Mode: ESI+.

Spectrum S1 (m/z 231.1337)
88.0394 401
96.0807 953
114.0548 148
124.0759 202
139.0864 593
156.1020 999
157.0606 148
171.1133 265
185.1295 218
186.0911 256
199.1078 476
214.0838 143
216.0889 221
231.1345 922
By mass alone: 171.1133 C8H15N2O2+, 157.0606 C6H9N2O3+, 156.1020 C8H14NO2+, 139.0864 C7H11N2O+, 124.0759 C7H10NO+, 114.0548 C5H8NO2+, 96.0807 C6H10N+, 88.0394 C3H6NO2+. Eluted at 4.2 min.

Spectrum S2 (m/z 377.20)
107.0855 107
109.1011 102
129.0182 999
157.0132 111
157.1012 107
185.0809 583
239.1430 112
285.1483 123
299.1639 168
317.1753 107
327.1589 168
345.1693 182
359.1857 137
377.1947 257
By mass alone: 157.1012 C12H13+, 157.0132 C6H5O5+, 129.0182 C5H5O4+, 109.1011 C8H13+, 107.0855 C8H11+. Eluted at 9.4 min.

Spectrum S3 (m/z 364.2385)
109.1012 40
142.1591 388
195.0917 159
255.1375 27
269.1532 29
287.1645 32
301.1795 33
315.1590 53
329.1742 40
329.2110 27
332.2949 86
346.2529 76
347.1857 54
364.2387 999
By mass alone: 142.1591 C9H20N+, 109.1012 C8H13+. Eluted at 9.7 min.

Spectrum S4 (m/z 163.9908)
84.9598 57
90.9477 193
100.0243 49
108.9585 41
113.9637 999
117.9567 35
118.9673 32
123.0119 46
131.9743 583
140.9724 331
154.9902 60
Reads as inorganic or metal-containing ion. Eluted at 13.1 min.

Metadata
Source given for the study: environmental samples
Acquired on: Q Exactive
Sample: material: reef seawater dissolved organic matter (PPL extract); extract: solid-phase extraction (PPL); setting: coral reef, Moorea
Dataset: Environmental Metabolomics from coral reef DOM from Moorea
